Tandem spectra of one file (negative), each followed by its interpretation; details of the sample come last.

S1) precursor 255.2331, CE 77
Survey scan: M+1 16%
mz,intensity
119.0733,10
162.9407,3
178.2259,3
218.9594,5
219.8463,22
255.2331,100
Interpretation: Composition C16H31O2-; not identified further. It comes off at 436 s.

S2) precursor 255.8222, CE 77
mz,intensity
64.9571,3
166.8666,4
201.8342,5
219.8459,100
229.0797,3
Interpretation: Reads as inorganic or metal-containing ion. Confidence 0.65. It comes off at 437 s.

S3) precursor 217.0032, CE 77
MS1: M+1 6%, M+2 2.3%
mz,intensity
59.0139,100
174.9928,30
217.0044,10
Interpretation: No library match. Ranked ion formulas (unconfirmed): C4H11O6P2- 0.33. Neutral losses: C2H2O to 174.9928. It comes off at 438 s.

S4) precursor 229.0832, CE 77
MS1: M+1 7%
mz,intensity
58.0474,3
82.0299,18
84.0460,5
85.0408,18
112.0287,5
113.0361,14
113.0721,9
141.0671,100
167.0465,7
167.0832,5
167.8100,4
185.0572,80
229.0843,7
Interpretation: Likely CC(O)C(NC(=O)C1CCC(=O)N1)C(=O)O or a close isomer (C9H14N2O5, [M-H]-). Class: Carboxylic acids and derivatives. Confidence 0.73. It comes off at 438 s.
Possible structures for C9H14N2O5 [M-H]- (probability): CC(O)C(NC(=O)C1CCC(=O)N1)C(=O)O, p=0.73 | none of these, p=0.27
Peak assignments: m/z 82.0299 C4H4NO- loss of C5H9NO4 | m/z 84.0460 C4H6NO- loss of C5H7NO4 | m/z 85.0408 C3H5N2O- loss of C6H8O4 | m/z 113.0361 C4H5N2O2- loss of C5H8O3 | m/z 113.0721 C5H9N2O- loss of C4H4O4 | m/z 141.0671 C6H9N2O2- loss of C3H4O3 | m/z 167.0465 C7H7N2O3- loss of C2H6O2 | m/z 167.0832 C8H11N2O2- loss of CH2O3 | m/z 185.0572 C7H9N2O4- loss of C2H4O | m/z 229.0843 precursor

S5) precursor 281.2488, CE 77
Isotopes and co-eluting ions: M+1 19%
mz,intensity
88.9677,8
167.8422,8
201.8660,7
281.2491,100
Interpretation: Composition C18H33O2-; not identified further. It comes off at 438 s.

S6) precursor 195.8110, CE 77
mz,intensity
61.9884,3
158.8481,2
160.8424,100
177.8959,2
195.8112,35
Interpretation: Reads as inorganic or metal-containing ion. A better scan would help confirm this. Confidence 0.76. It comes off at 439 s.

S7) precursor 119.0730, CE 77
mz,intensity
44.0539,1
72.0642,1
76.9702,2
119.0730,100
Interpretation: Reads as inorganic or metal-containing ion. A better scan would help confirm this. Confidence 0.78. It comes off at 439 s.

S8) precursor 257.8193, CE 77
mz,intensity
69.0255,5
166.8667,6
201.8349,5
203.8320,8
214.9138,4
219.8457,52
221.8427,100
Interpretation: Reads as inorganic or metal-containing ion. Confidence 0.80. It comes off at 440 s.

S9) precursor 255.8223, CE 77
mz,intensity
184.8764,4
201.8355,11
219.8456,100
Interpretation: Reads as inorganic or metal-containing ion. Confidence 0.80. It comes off at 441 s.

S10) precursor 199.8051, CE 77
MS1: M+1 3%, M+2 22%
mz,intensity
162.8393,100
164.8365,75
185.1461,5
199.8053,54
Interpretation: Reads as inorganic or metal-containing ion. A better scan would help confirm this. Confidence 0.77. It comes off at 441 s.

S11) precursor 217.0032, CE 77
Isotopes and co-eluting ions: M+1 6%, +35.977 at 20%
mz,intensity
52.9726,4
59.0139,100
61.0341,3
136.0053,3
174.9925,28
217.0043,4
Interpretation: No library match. Ranked ion formulas (unconfirmed): C4H11O6P2- 0.10. Neutral losses: C2H2O to 174.9925. It comes off at 441 s.

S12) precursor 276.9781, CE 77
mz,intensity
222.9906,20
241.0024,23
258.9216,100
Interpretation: Reads as inorganic or metal-containing ion. A better scan would help confirm this. Confidence 0.78. It comes off at 441 s.

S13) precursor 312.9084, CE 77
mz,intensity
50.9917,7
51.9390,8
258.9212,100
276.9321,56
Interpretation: Reads as inorganic or metal-containing ion. Confidence 0.65. It comes off at 441 s.

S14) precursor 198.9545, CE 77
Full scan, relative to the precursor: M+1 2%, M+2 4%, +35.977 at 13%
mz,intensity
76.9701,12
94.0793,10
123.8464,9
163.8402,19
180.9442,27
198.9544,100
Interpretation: Reads as inorganic or metal-containing ion. Confidence 0.65. It comes off at 441 s.

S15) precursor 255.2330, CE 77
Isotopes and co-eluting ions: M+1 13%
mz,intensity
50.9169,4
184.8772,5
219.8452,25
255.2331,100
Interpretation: Composition C16H31O2-; not identified further. It comes off at 441 s.

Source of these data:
Source: Escherichia coli
Acquired on: Thermo Orbitrap Exploris 240
Sample metadata: material: bacterial cell pellet; dose: 4x MIC; time: 2 h; strain: clinical isolate
Project: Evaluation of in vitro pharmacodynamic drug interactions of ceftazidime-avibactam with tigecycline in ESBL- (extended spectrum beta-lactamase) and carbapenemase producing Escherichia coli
